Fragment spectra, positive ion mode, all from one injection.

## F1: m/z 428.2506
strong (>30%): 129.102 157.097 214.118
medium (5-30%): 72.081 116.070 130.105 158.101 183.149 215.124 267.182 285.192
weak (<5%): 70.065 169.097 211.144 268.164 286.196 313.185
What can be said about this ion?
Tentatively CC(C)C(NC(=O)CN)C(=O)NCC(=O)NC(C(=O)N1CCCC1C(=O)O)C(C)C or a related isomer (C19H33N5O6, [M+H]+). (p = 0.61). Elutes at 158 s.
Peak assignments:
72.081 = C4H10N+
116.070 = C5H10NO2+
129.102 = C6H13N2O+
157.097 = C7H13N2O2+
183.149 = C10H19N2O+
211.144 = C11H19N2O2+
214.118 = C9H16N3O3+
267.182 = C13H23N4O2+
285.192 = C13H25N4O3+
313.185 = C14H25N4O4+
Structure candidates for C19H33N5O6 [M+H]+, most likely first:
CC(C)C(NC(=O)CN)C(=O)NCC(=O)NC(C(=O)N1CCCC1C(=O)O)C(C)C, p=61%
other, p=39%

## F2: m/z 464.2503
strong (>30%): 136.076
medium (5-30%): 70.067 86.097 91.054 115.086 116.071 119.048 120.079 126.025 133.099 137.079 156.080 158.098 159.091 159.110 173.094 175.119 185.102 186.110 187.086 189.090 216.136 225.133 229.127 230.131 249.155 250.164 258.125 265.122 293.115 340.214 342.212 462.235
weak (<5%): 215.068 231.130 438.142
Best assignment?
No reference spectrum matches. No formula scored well. Low-mass fragments fit 159.091 C10H11N2+, 156.080 C11H10N+, 136.076 C8H10NO+, 116.071 C5H10NO2+, 115.086 C5H11N2O+, 91.054 C7H7+. Commonly read as 136.076 (tyrosine immonium), though other structures fit. Elutes at 188 s.

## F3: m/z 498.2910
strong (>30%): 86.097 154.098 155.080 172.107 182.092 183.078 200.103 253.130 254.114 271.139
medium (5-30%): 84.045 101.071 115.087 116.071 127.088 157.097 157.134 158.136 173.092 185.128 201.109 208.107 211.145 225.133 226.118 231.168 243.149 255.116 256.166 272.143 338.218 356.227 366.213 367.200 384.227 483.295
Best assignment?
Tentative composition C23H40N5O7+. This scan alone may not settle the call. (p = 0.73). Elutes at 164 s.
Peak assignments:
84.045 = C4H6NO+
86.097 = C5H12N+
101.071 = C4H9N2O+
115.087 = C5H11N2O+
116.071 = C5H10NO2+
154.098 = C7H12N3O+
155.080 = C7H11N2O2+
157.097 = C7H13N2O2+
157.134 = C8H17N2O+
172.107 = C7H14N3O2+
173.092 = C7H13N2O3+
182.092 = C8H12N3O2+
185.128 = C9H17N2O2+
200.103 = C8H14N3O3+
208.107 = C10H14N3O2+
225.133 = C9H21O6+
226.118 = C10H16N3O3+
243.149 = C15H19N2O+
253.130 = C11H17N4O3+
254.114 = C11H16N3O4+
256.166 = C12H22N3O3+
271.139 = C11H19N4O4+
338.218 = C16H28N5O3+
356.227 = C16H30N5O4+
366.213 = C17H28N5O4+
367.200 = C22H27N2O3+
384.227 = C22H30N3O3+

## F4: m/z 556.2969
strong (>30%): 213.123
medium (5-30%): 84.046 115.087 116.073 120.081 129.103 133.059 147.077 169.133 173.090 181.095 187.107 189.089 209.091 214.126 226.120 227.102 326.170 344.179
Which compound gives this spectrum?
Ion C25H42N5O9+, likely [M+H]+ of C25H41N5O9; structure open. This scan alone may not settle the call. (p = 0.90). Elutes at 161 s.
Peak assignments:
115.087 = C5H11N2O+
120.081 = C8H10N+
129.103 = C6H13N2O+
147.077 = C5H11N2O3+
169.133 = C9H17N2O+
187.107 = C8H15N2O3+
209.091 = C10H13N2O3+
213.123 = C10H17N2O3+
227.102 = C10H15N2O4+
326.170 = C15H24N3O5+
Structure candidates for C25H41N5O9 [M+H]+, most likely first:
CC(=O)NC(C(=O)NC(C(=O)NC(C(=O)N1CCCC1C(=O)N1CCCC1C(=O)O)C(C)C)C(C)O)C(C)O (in silico), p=17%
other, p=83%

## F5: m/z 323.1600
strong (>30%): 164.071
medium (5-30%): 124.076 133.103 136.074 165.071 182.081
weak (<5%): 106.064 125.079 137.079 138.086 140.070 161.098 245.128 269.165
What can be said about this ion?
Composition C16H23N2O5+; not identified further. This scan alone may not settle the call. (p = 0.96). Elutes at 189 s.
Peak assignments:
124.076 = C7H10NO+
136.074 = C8H10NO+
164.071 = C9H10NO2+
182.081 = C9H12NO3+

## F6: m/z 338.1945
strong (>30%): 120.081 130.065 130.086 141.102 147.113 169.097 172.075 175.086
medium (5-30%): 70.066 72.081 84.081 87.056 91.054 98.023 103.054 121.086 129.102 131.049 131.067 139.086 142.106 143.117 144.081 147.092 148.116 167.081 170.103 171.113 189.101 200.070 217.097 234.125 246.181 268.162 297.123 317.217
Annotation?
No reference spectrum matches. No formula scored well. Low-mass fragments fit 147.113 C6H15N2O2+, 144.081 C10H10N+, 130.065 C9H8N+, 129.102 C6H13N2O+, 120.081 C8H10N+, 103.054 C8H7+, 98.023 C4H4NO2+, 91.054 C7H7+, 87.056 C3H7N2O+, 84.081 C5H10N+, 72.081 C4H10N+, 70.066 C4H8N+. Commonly read as 130.065 (indole methylene), 120.081 (phenylalanine immonium), 91.054 (benzyl or tropylium), though other structures fit. Elutes at 160 s.

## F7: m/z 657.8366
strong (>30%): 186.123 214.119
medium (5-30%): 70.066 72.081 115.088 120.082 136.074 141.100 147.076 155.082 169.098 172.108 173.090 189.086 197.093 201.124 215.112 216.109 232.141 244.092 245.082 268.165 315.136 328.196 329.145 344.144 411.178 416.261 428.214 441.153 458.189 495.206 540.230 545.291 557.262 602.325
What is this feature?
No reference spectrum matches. No formula scored well. Low-mass fragments fit 172.108 C7H14N3O2+, 147.076 C5H11N2O3+, 72.081 C4H10N+. Elutes at 183 s.

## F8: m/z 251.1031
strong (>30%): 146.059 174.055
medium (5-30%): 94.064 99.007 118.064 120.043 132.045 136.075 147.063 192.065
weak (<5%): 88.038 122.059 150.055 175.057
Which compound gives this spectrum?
[M+H]+ of C12H14N2O4, probably 2-acetamido-4-(2-aminophenyl)-4-oxobutanoic acid, CC(=O)NC(CC(=O)c1ccccc1N)C(=O)O. (p = 0.85). Elutes at 163 s.
Peak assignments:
94.064 = C6H8N+ (piece *c1ccccc1N)
99.007 = C4H3O3+
118.064 = C8H8N+
120.043 = C7H6NO+ (piece *C(=O)c1ccccc1N)
132.045 = C8H6NO+
136.075 = C8H10NO+ (piece *CC(=O)c1ccccc1N)
146.059 = C9H8NO+
150.055 = C8H8NO2+
174.055 = C10H8NO2+ (C2H7NO2 lost)
192.065 = C10H10NO3+ (piece *C(CC(=O)c1ccccc1N)C(=O)O)
Structure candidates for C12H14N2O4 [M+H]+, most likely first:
2-acetamido-4-(2-aminophenyl)-4-oxobutanoic acid, CC(=O)NC(CC(=O)c1ccccc1N)C(=O)O, p=85%
other, p=15%

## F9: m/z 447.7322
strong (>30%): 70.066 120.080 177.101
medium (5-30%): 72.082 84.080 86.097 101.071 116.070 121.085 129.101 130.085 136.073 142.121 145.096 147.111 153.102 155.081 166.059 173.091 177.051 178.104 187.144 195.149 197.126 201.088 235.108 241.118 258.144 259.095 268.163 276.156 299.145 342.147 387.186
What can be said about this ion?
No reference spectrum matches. No formula scored well. Low-mass fragments fit 173.091 C7H13N2O3+, 155.081 C7H11N2O2+, 153.102 C8H13N2O+, 120.080 C8H10N+, 116.070 C5H10NO2+, 101.071 C4H9N2O+, 86.097 C5H12N+, 84.080 C5H10N+, 70.066 C4H8N+. Commonly read as 120.080 (phenylalanine immonium), 86.097 (leucine or isoleucine immonium), 70.066 (proline immonium), though other structures fit. Elutes at 173 s.

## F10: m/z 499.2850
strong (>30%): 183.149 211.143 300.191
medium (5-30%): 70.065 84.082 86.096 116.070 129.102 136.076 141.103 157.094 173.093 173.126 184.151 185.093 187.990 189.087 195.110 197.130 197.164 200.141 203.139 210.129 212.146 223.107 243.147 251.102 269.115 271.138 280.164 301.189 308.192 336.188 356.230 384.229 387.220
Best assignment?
Tentative composition C22H39N6O7+. This scan alone may not settle the call. (p = 0.69). Elutes at 176 s.
Peak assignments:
70.065 = C4H8N+
86.096 = C5H12N+
116.070 = C5H10NO2+
129.102 = C6H13N2O+
136.076 = C8H10NO+
183.149 = C10H19N2O+
189.087 = C7H13N2O4+
197.164 = C11H21N2O+
203.139 = C9H19N2O3+
211.143 = C11H19N2O2+
223.107 = C11H15N2O3+
251.102 = C12H15N2O4+
269.115 = C13H13N6O+
271.138 = C11H19N4O4+
300.191 = C14H26N3O4+
308.192 = C11H26N5O5+
336.188 = C12H26N5O6+
356.230 = C16H30N5O4+

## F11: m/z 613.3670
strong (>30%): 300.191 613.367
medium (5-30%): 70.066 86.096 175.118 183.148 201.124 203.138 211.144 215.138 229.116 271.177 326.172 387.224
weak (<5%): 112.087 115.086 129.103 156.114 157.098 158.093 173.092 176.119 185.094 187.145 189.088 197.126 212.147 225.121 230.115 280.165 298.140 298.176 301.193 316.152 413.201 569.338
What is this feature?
Ion C27H49N8O8+, likely [M+H]+ of C27H48N8O8; structure open. This scan alone may not settle the call. (p = 0.85). Elutes at 191 s.
Peak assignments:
70.066 = C4H8N+
86.096 = C5H12N+
112.087 = C5H10N3+
115.086 = C5H11N2O+
129.103 = C6H13N2O+
157.098 = C7H13N2O2+
173.092 = C7H13N2O3+
175.118 = C6H15N4O2+
183.148 = C10H19N2O+
185.094 = C11H11N3+•
189.088 = C8H9N6+
201.124 = C9H17N2O3+
211.144 = C11H19N2O2+
215.138 = C10H19N2O3+
230.115 = C10H12N7+
271.177 = C12H23N4O3+
280.165 = C14H22N3O3+
300.191 = C14H26N3O4+
316.152 = C14H18N7O2+
569.338 = C25H45N8O7+ (C2H4O lost)
613.367 = precursor

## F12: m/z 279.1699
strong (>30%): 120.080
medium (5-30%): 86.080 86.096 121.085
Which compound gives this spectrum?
Tentatively H-Phe-Leu-OH, CC(C)CC(NC(=O)C(N)Cc1ccccc1)C(=O)O or a related isomer (C15H22N2O3, [M+H]+). Class: Carboxylic acids and derivatives. (p = 0.55). Elutes at 179 s.
Peak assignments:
86.096 = C5H12N+
120.080 = C8H10N+

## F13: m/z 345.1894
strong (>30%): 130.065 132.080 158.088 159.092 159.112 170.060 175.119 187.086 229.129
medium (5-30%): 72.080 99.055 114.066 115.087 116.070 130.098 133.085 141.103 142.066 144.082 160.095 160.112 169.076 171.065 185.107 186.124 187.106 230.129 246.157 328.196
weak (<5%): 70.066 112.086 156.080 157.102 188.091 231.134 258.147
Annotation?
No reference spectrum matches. No formula scored well. Low-mass fragments fit 160.112 C11H14N+, 159.092 C10H11N2+, 132.080 C9H10N+, 130.065 C9H8N+, 116.070 C5H10NO2+, 115.087 C5H11N2O+, 99.055 C4H7N2O+, 72.080 C4H10N+. Commonly read as 159.092 (tryptophan immonium), 130.065 (indole methylene), though other structures fit. Elutes at 157 s.

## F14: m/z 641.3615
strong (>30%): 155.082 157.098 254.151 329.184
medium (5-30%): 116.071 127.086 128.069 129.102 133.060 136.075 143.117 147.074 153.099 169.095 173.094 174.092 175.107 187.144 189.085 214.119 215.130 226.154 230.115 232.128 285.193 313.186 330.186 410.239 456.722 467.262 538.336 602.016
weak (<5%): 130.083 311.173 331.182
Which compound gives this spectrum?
Tentatively CC(C)C(NC(=O)CN)C(=O)NCC(=O)NC(C(=O)N1CCCC1C(=O)NCC(=O)NC(C(=O)NCC(=O)O)C(C)C)C(C)C or a related isomer (C28H48N8O9, [M+H]+). (p = 0.57). Elutes at 183 s.
Peak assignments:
116.071 = C5H10NO2+
127.086 = C6H11N2O+
129.102 = C6H13N2O+
133.060 = C4H9N2O3+
136.075 = C8H10NO+
157.098 = C7H13N2O2+
173.094 = C10H11N3+•
175.107 = C7H15N2O3+
187.144 = C9H19N2O2+
214.119 = C9H16N3O3+
215.130 = C12H15N4+
226.154 = C11H20N3O2+
230.115 = C10H12N7+
232.128 = C9H18N3O4+
311.173 = C15H19N8+
329.184 = C15H21N8O+
Structure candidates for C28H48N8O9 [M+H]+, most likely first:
CC(C)C(NC(=O)CN)C(=O)NCC(=O)NC(C(=O)N1CCCC1C(=O)NCC(=O)NC(C(=O)NCC(=O)O)C(C)C)C(C)C, p=57%
other, p=43%

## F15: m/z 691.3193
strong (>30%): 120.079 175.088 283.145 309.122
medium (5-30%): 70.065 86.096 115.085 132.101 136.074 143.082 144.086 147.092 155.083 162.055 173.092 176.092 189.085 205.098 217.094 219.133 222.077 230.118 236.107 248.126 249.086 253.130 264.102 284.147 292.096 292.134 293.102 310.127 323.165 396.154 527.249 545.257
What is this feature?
Tentative composition C33H47N4O12+. (p = 0.71). Elutes at 186 s.
Peak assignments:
70.065 = C4H8N+
86.096 = C5H12N+
132.101 = C6H14NO2+
136.074 = C6H8N4+•
147.092 = C9H11N2+
162.055 = C9H8NO2+
173.092 = C7H13N2O3+
219.133 = C9H19N2O4+
230.118 = C14H16NO2+
236.107 = C16H14NO+
249.086 = C12H13N2O4+
264.102 = C17H14NO2+
283.145 = C17H19N2O2+
292.096 = C18H14NO3+
292.134 = C19H18NO2+
309.122 = C18H17N2O3+
323.165 = C21H23O3+
396.154 = C21H22N3O5+

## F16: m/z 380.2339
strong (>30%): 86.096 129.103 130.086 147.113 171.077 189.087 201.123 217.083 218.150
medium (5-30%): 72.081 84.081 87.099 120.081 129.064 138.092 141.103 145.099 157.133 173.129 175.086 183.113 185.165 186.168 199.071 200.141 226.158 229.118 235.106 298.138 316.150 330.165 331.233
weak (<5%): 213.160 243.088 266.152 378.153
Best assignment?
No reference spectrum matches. No formula scored well. Low-mass fragments fit 130.086 C6H12NO2+, 86.096 C5H12N+, 84.081 C5H10N+, 72.081 C4H10N+. Commonly read as 86.096 (leucine or isoleucine immonium), 84.081 (lysine or pipecolate immonium), though other structures fit. Elutes at 166 s.

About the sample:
Source: Acinonyx jubatus
Acquired on: maXis
Material: feces
Method: C18 UHPLC, maXis Q-TOF, positive mode
Extract: 50% methanol
Treatment: beef-only diet
Project: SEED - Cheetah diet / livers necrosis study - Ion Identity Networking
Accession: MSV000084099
